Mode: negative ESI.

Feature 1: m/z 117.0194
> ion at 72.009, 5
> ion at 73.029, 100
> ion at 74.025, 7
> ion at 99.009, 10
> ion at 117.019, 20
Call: [M-H]- of C4H6O4, probably Succinic acid, O=C(O)CCC(=O)O. Confidence 0.83.
Fragment ions: 73.029 C3H5O2- (CO2 lost) | 99.009 C4H3O3- (H2O lost) | 117.019 precursor
Chance of each structure for C4H6O4 [M-H]-: Succinic acid, O=C(O)CCC(=O)O 0.83 | something else 0.17

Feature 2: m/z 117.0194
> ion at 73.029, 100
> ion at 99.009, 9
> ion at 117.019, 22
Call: [M-H]- of C4H6O4, probably Succinic acid, O=C(O)CCC(=O)O. Confidence 0.73.
Fragment ions: 73.029 C3H5O2- (CO2 lost) | 99.009 C4H3O3- (H2O lost) | 117.019 precursor
Chance of each structure for C4H6O4 [M-H]-: Succinic acid, O=C(O)CCC(=O)O 0.73 | something else 0.27

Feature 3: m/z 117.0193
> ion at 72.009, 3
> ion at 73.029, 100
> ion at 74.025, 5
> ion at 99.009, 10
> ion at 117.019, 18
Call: [M-H]- of C4H6O4, probably Succinic acid, O=C(O)CCC(=O)O. Confidence 0.83.
Fragment ions: 73.029 C3H5O2- (CO2 lost) | 99.009 C4H3O3- (H2O lost) | 117.019 precursor
Chance of each structure for C4H6O4 [M-H]-: Succinic acid, O=C(O)CCC(=O)O 0.83 | something else 0.17

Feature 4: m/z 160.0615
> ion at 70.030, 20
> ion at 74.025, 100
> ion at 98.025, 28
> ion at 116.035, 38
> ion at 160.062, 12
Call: [M-H]- of C6H11NO4, probably N-acetyl-threonine, CC(=O)NC(C(=O)O)C(C)O. Confidence 0.85.
Fragment ions: 70.030 C3H4NO- (C3H6O3 lost) | 74.025 C2H4NO2- glycinate | 98.025 C4H4NO2- (C2H6O2 lost) | 116.035 C4H6NO3- (C2H4O lost) | 160.062 precursor
Chance of each structure for C6H11NO4 [M-H]-: N-acetyl-threonine, CC(=O)NC(C(=O)O)C(C)O 0.85 | something else 0.15

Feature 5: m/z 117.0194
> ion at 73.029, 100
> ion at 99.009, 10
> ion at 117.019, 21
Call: [M-H]- of C4H6O4, probably Succinic acid, O=C(O)CCC(=O)O. Confidence 0.72.
Fragment ions: 73.029 C3H5O2- (CO2 lost) | 99.009 C4H3O3- (H2O lost) | 117.019 precursor
Chance of each structure for C4H6O4 [M-H]-: Succinic acid, O=C(O)CCC(=O)O 0.72 | something else 0.28

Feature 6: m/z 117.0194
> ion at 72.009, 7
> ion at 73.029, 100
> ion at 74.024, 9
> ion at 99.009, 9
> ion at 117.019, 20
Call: [M-H]- of C4H6O4, probably Succinic acid, O=C(O)CCC(=O)O. Confidence 0.83.
Fragment ions: 73.029 C3H5O2- (CO2 lost) | 99.009 C4H3O3- (H2O lost) | 117.019 precursor
Chance of each structure for C4H6O4 [M-H]-: Succinic acid, O=C(O)CCC(=O)O 0.83 | something else 0.17

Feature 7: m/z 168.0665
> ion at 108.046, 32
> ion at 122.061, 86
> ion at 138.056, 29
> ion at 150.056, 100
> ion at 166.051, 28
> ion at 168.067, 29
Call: The ion is C8H10NO3-. This scan alone may not settle the call. Confidence 0.98.
Fragment ions: 108.046 C6H6NO- (C2H4O2 lost) | 122.061 C7H8NO- (CH2O2 lost) | 138.056 C7H8NO2- (CH2O lost) | 150.056 C8H8NO2- (H2O lost) | 168.067 precursor

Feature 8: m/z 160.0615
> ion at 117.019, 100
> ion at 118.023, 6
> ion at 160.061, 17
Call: Likely formula C6H11NO4 ([M-H]-, ion C6H10NO4-). Confidence 0.75.
Fragment ions: 117.019 C4H5O4- (C2H5N lost) | 160.061 precursor
